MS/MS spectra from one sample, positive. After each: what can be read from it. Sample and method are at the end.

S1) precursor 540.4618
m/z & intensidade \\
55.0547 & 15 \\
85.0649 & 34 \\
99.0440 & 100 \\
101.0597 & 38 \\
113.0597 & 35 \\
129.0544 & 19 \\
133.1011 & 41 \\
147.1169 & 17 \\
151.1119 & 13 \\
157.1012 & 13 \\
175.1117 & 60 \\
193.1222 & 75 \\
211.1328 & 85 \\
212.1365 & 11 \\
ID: Ion formula probably C32H62NO5+. Retention time: 6.2 min.

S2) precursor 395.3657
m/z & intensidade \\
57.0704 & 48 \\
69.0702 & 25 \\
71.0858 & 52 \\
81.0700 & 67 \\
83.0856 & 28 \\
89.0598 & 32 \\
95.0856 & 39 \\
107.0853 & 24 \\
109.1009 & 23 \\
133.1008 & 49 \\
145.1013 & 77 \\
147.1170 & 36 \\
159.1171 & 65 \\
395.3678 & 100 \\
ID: Fragments: 159.1171 C12H15+, 145.1013 C11H13+, 133.1008 C10H13+, 81.0700 C6H9+, 71.0858 C5H11+, 57.0704 C4H9+. C29H47+; most likely C29H50O2 as [M+H-2H2O]+. No structure assigned. Retention time: 6.2 min.

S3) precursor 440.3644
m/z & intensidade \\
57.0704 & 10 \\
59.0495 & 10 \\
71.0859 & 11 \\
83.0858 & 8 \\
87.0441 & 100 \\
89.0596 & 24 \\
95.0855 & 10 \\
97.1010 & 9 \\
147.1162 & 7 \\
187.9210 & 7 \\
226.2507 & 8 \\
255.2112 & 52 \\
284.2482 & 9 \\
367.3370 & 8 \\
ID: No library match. Formula: undetermined. Small ions: 89.0596 C4H9O2+, 87.0441 C4H7O2+, 71.0859 C5H11+. Often a marker: 89.0596 (polyethylene glycol unit); isomers are possible. Retention time: 6.2 min.

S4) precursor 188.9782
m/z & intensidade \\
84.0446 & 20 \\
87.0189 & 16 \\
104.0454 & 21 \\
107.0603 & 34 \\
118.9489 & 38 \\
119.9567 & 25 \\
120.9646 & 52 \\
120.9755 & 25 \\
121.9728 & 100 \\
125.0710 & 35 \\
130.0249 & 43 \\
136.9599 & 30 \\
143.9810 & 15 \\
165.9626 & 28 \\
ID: Reads as inorganic or metal-containing ion. This scan alone may not settle the call. Retention time: 6.2 min.

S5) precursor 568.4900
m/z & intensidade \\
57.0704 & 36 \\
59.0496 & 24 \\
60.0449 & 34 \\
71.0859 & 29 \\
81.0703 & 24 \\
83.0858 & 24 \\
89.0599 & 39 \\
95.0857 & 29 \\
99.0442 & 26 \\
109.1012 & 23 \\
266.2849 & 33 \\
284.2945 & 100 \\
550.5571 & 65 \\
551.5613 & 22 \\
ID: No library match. Formula: undetermined. Small ions: 89.0599 C4H9O2+, 60.0449 C2H6NO+, 57.0704 C4H9+. Often a marker: 89.0599 (polyethylene glycol unit); isomers are possible. Retention time: 6.2 min.

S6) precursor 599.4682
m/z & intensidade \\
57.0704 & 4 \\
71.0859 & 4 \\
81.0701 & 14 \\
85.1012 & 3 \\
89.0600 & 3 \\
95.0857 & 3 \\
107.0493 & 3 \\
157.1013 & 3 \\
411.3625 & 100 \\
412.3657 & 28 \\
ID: Main product ions: 411.3625 C29H47O+, 81.0701 C6H9+. C38H63O5+; most likely C38H62O5 as [M+H]+. No structure assigned. Likely class: Steroids and steroid derivatives. Retention time: 6.2 min.
Structure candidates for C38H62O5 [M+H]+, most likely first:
CCC(CCC(C)C1CCC2C3C(=O)C=C4CC(OC(=O)CCCCCCCC(=O)O)CCC4(C)C3CCC12C)C(C)C (in silico) (0.13)
CCCCCCCCCCCCC=CC12C(=O)OC3(C)OC4(C)OC(=O)C(=CC1CCCCCCCCCCCC)C4C32 (0.06)
none of these (0.81)

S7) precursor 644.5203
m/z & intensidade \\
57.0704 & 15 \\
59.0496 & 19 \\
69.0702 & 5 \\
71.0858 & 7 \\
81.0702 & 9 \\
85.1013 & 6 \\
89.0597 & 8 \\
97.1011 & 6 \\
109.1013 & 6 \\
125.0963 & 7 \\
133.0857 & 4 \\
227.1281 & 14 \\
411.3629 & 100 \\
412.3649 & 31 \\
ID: Ion formula probably C38H71NNaO5+. This ion alone may not settle the call. Retention time: 6.2 min.

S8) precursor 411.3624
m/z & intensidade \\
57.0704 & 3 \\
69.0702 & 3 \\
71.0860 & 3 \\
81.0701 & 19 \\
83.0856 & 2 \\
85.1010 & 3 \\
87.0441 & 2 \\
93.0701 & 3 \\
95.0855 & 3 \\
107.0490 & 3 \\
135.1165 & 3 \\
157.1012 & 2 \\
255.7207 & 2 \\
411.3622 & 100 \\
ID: C29H47O+; most likely C29H46O as [M+H]+. No structure assigned. Retention time: 6.2 min.
Structure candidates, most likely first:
Stigmasta-3,5-dien-7-one, CCC(CCC(C)C1CCC2C3C(=O)C=C4C=CCCC4(C)C3CCC12C)C(C)C as [M+H]+ (0.32)
CCC(CCC(C)C1CCC2C3C(=O)C=C4CC(O)CCC4(C)C3CCC12C)C(C)C as [M+H-H2O]+ (0.06)
Stigmasta-4,6-dien-3-one, CCC(CCC(C)C1CCC2C3C=CC4=CC(=O)CCC4(C)C3CCC12C)C(C)C as [M+H]+ (0.04)
none of these (0.58)

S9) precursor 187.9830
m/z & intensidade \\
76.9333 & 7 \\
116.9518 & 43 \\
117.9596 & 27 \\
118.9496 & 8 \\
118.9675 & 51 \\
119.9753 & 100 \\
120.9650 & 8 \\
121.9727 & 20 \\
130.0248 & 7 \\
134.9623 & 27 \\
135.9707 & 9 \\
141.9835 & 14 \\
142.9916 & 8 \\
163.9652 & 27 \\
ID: Reads as inorganic or metal-containing ion. Retention time: 6.3 min.

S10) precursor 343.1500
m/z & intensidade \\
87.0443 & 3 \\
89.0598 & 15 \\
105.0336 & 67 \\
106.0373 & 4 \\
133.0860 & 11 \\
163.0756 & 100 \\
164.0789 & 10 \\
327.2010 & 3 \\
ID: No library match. Formula candidates: C15H23N2O7+ (score 0.45, explains 88%). Small ions: 89.0598 C4H9O2+. Often a marker: 89.0598 (polyethylene glycol unit); isomers are possible. Retention time: 6.3 min.

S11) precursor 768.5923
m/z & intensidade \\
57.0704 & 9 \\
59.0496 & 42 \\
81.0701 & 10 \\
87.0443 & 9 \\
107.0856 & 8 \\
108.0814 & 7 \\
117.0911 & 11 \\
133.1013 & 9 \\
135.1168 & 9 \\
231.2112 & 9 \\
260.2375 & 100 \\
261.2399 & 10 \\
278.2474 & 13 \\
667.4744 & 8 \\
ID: A weak lead: HexCer 38:3;O3, C44H81NO9, [M+H]+. This scan alone may not settle the call. Retention time: 6.3 min.

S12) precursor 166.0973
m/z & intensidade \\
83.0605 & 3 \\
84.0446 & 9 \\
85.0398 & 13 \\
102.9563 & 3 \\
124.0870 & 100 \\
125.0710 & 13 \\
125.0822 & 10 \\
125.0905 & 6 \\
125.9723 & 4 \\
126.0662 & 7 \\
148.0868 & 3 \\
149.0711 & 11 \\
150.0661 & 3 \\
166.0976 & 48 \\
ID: C8H12N3O+; most likely C8H11N3O as [M+H]+. No structure assigned. Retention time: 6.3 min.
Structure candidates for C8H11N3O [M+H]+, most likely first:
N-(2,5-dimethylpyrimidin-4-yl)acetamide, CC(=O)Nc1nc(C)ncc1C (in silico) (0.09)
CC(=O)Nc1cnc(C)nc1C (in silico) (0.04)
CC(=O)Nc1nc(C)cnc1C (in silico) (0.04)
none of these (0.83)

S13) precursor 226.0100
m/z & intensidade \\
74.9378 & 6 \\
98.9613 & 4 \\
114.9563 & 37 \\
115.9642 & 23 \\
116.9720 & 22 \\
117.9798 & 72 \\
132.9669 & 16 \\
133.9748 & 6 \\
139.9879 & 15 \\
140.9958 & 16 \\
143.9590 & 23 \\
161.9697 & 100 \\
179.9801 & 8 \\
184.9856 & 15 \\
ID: Reads as inorganic or metal-containing ion. Retention time: 6.3 min.

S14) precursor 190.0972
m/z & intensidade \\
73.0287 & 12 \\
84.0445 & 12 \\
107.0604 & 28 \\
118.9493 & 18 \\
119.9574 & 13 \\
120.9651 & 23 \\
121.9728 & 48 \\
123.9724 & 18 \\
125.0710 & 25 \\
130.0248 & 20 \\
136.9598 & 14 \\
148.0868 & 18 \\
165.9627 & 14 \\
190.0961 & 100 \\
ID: C10H12N3O+; most likely C10H11N3O as [M+H]+. No structure assigned. Retention time: 6.3 min.

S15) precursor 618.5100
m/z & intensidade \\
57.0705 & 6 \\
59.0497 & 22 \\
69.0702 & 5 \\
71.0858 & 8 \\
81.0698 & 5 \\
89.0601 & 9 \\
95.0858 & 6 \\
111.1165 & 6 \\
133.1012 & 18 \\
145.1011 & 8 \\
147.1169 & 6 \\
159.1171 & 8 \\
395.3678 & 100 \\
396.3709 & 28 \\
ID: C38H68NO5+; most likely C38H64O5 as [M+NH4]+. No structure assigned. This scan alone may not settle the call. Retention time: 6.4 min.

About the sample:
Species: Homo sapiens
MS platform: Q Exactive
Method: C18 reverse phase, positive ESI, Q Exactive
Material: arm skin swab
Extract: ethanol-water (9:1)
Time: day 8
Accession: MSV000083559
